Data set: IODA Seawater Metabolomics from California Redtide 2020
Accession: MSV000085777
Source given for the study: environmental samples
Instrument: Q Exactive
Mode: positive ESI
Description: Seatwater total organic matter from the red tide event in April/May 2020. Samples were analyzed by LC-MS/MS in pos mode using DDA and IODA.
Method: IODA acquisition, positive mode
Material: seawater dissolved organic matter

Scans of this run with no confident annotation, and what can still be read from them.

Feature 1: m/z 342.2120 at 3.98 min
strong (>30%): 87.0446 [C4H7O2+]
medium (5-30%): 307.1184 229.1544 199.1805 116.0709 89.0603 [C4H9O2+] 86.0970
weak (<5%): 325.1277 261.1129 133.0861
Assignment: Best ion formula, uncertain: C14H32NO8+. This spectrum alone may not be enough to confirm it.

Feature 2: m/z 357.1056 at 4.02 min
strong (>30%): 357.1052 [precursor] 163.0606 [C6H11O5+ (loss of C10H7N2NaO)]
medium (5-30%): 340.1438 322.1348 321.1324 303.1233 187.1119 [C13H15O+ (loss of C3H3N2NaO5)] 119.0862 [C9H11+] 109.0652 [C7H9O+] 107.0860 [C8H11+]
Assignment: Best ion formula, uncertain: C16H18N2NaO6+. Another ion of the same compound would help confirm this.

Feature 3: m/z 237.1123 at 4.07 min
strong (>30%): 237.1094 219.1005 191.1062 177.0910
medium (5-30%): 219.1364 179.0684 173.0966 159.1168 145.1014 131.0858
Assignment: Losses from the precursor: CH2O2 to 191.1062, C2H4O2 to 177.0910, CH2O2 + H2O to 173.0966. Small ions: 159.1168 C12H15+.

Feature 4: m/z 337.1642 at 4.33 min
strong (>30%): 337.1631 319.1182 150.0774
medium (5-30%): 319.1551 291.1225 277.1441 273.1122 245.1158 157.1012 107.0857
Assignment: Losses from the precursor: H2O to 319.1551, C2H6O to 291.1225, C2H4O2 to 277.1441, C6H12O6 to 157.1012. Small ions: 157.1012 C12H13+, 150.0774 C6H8N5+, 107.0857 C8H11+.

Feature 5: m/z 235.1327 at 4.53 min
strong (>30%): 235.1341 [precursor] 217.1211 199.1116 [C14H15O+ (loss of 2 H2O)] 189.1274 [C13H17O+ (loss of CH2O2)] 189.0912 [C12H13O2+ (loss of C2H6O)] 175.1115 [C12H15O+ (loss of C2H4O2)] 171.1169 [C13H15+ (loss of CH2O2 + H2O)] 161.0961 [C11H13O+ (loss of C3H6O2)] 119.0858 [C9H11+ (loss of C5H8O3)] 105.0702 [C8H9+ (loss of C6H10O3)]
Assignment: Ion C14H19O3+, likely [M+H]+ of C14H18O3; structure open.

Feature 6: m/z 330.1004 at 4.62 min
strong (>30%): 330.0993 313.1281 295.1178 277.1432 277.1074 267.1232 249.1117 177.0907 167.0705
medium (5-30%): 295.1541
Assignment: Unassigned.

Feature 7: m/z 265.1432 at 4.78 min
strong (>30%): 265.1424 [precursor] 247.1317 229.1220 [C15H17O2+ (loss of 2 H2O)]
medium (5-30%): 247.0932 219.1019 [C13H15O3+ (loss of C2H6O)] 217.1227 [C14H17O2+ (loss of CH4O2)] 205.1222 [C13H17O2+ (loss of C2H4O2)] 163.0753 [C10H11O2+ (loss of C5H10O2)] 119.0857 [C9H11+ (loss of C6H10O4)] 109.0288 [C6H5O2+ (loss of C9H16O2)]
Assignment: Ion C15H21O4+, likely [M+H]+ of C15H20O4; structure open.

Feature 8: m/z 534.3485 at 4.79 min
strong (>30%): 147.1016 [C7H15O3+ (*CCOCCOCCOC)] 133.0860 103.0758 [C5H11O2+ (*CCOCCOC)] 89.0603 [C4H9O2+]
medium (5-30%): 517.3224 [C23H49O12+ (loss of NH3)] 245.1120 215.1064 [C14H15O2+] 177.1124 [C8H17O4+] 87.0447 [C4H7O2+] 86.0970
Assignment: [M+NH4]+ of C23H48O12, probably COCCOCCOCCOCCOCCOCCOCCOCCOCCOCCOCCO. Likely class: Organooxygen compounds.
Possible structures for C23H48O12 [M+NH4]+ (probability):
0.75 COCCOCCOCCOCCOCCOCCOCCOCCOCCOCCOCCO
0.25 something else

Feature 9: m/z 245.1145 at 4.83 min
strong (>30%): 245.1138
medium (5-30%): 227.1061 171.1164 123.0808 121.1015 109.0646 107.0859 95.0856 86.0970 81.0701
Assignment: Small ions: 109.0646 C7H9O+, 107.0859 C8H11+, 95.0856 C7H11+, 86.0970 C5H12N+, 81.0701 C6H9+. Commonly read as 86.0970 (leucine or isoleucine immonium), though other structures fit.

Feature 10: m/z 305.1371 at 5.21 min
strong (>30%): 305.1370 [precursor]
medium (5-30%): 287.1654 287.1288 [C17H19O4+ (loss of H2O)] 259.1336 [C16H19O3+ (loss of CH2O2)] 241.1221 [C16H17O2+ (loss of CH2O2 + H2O)] 145.1017 143.0855 [C11H11+ (loss of C6H10O5)] 119.0856 [C9H11+ (loss of C8H10O5)] 109.0651 [C7H9O+ (loss of C10H12O4)] 107.0859 [C8H11+ (loss of C9H10O5)]
Assignment: Best ion formula, uncertain: C17H21O5+. Another ion of the same compound would help confirm this.

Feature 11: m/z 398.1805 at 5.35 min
strong (>30%): 381.1518 363.1432 [C19H23O7+ (loss of H2O + NH3)] 345.1697 345.1321 327.1586 317.1379 [C18H21O5+ (loss of CH7NO3)] 299.1641 285.1477 173.0962 [C12H13O+] 143.1065 [C8H15O2+]
Assignment: Ion C19H28NO8+, likely [M+NH4]+ of C19H24O8; structure open. This scan alone may not settle the call.

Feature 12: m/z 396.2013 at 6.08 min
strong (>30%): 379.1776 361.1645 [C20H25O6+ (loss of H2O + NH3)] 343.1541 [C20H23O5+ (loss of 2 H2O + NH3)] 333.1690 [C19H25O5+ (loss of CH5NO2)] 315.1591 [C19H23O4+ (loss of CH7NO3)] 259.0961 179.0340 [C9H7O4+]
medium (5-30%): 379.1371 325.1419 297.1491 [C19H21O3+ (loss of CH9NO4)]
Assignment: Ion C20H30NO7+, likely [M+NH4]+ of C20H26O7; structure open.

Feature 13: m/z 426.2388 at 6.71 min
strong (>30%): 408.2301 [C23H35ClNO3+ (loss of H2O)]
medium (5-30%): 426.2415 [precursor] 363.1803 345.1695 303.1592
weak (<5%): 154.0860 119.0859 105.0702 93.0705 91.0547
Assignment: Best ion formula, uncertain: C23H37ClNO4+.
Possible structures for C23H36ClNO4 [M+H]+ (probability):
0.13 CC(=CCC1CCCC2(CCCC2C(C)C=CC(O)C=C(Cl)CCO)N1)C(=O)O
0.87 something else

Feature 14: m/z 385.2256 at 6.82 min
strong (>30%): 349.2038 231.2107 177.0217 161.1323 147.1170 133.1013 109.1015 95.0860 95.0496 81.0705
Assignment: Small ions: 161.1323 C12H17+, 147.1170 C11H15+, 109.1015 C8H13+, 95.0860 C7H11+, 95.0496 C6H7O+, 81.0705 C6H9+.

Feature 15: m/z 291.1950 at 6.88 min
strong (>30%): 291.1952 [precursor] 273.1846 [C18H25O2+ (loss of H2O)] 273.1489 233.1537 [C15H21O2+ (loss of C3H6O)] 167.1067 [C10H15O2+ (loss of C8H12O)] 151.0755 [C9H11O2+ (loss of C9H16O)] 121.1015
medium (5-30%): 149.0962 [C10H13O+ (loss of C8H14O2)] 145.1014 93.0704 [C7H9+ (loss of C11H18O3)]
Assignment: Ion C18H27O3+, likely [M+H]+ of C18H26O3; structure open. This scan alone may not settle the call.

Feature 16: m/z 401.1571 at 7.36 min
strong (>30%): 401.1564 [precursor] 383.1445
medium (5-30%): 325.1413 [C18H22NaO4+ (loss of C2H4O3)] 307.1291 157.0434 119.0855 [C9H11+] 107.0858 [C8H11+] 105.0702 [C8H9+] 95.0859 [C7H11+] 93.0706 [C7H9+]
Assignment: Best ion formula, uncertain: C20H26NaO7+.

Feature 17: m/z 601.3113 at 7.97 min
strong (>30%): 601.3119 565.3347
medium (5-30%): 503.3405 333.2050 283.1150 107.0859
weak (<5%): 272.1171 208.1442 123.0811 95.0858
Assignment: Losses from the precursor: HCl to 565.3347. Small ions: 107.0859 C8H11+.

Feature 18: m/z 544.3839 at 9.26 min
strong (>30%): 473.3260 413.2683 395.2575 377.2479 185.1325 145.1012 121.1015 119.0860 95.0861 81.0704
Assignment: Tentative formulas, best first: C29H54NO8+, score 0.60. Under C29H54NO8+: assigned ions: 473.3260 C29H45O5+, 413.2683 C26H37O4+, 185.1325 C14H17+, 119.0860 C9H11+, 95.0861 C7H11+, 81.0704 C6H9+.

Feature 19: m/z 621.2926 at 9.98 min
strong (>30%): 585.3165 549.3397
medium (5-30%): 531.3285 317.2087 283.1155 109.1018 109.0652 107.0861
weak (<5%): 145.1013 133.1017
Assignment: Losses from the precursor: HCl to 585.3165. Small ions: 109.1018 C8H13+, 109.0652 C7H9O+, 107.0861 C8H11+.

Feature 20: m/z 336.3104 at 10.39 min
strong (>30%): 151.0965 [C6H15O4+ (loss of C12H27N)] 89.0602
medium (5-30%): 319.2831 318.2140 245.2260 133.0858 121.1014 109.1016 [C8H13+] 85.1019 [C6H13+] 81.0705 [C6H9+]
Assignment: Tentatively Triethylene Glycol Monododecyl Ether, CCCCCCCCCCCCOCCOCCOCCO or a related isomer (C18H38O4, [M+NH4]+). Likely class: Organooxygen compounds.
Possible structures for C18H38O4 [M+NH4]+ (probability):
0.67 Triethylene Glycol Monododecyl Ether, CCCCCCCCCCCCOCCOCCOCCO
0.33 something else

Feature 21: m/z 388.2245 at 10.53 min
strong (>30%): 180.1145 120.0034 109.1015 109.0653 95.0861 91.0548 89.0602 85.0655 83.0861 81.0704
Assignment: Small ions: 109.1015 C8H13+, 109.0653 C7H9O+, 95.0861 C7H11+, 91.0548 C7H7+, 89.0602 C4H9O2+, 85.0655 C5H9O+, 83.0861 C6H11+, 81.0704 C6H9+. Commonly read as 91.0548 (benzyl or tropylium), 89.0602 (polyethylene glycol unit), though other structures fit.

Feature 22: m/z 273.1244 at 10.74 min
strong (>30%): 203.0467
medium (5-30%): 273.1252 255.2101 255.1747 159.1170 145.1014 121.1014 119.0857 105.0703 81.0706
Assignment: Small ions: 159.1170 C12H15+, 119.0857 C9H11+, 105.0703 C8H9+, 81.0706 C6H9+. Tentative formulas, best first: C13H22O4P+, score 0.09.

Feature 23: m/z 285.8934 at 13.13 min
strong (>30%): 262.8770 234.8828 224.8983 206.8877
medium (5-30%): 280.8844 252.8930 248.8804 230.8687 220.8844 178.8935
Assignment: Likely inorganic or metal-containing ion.
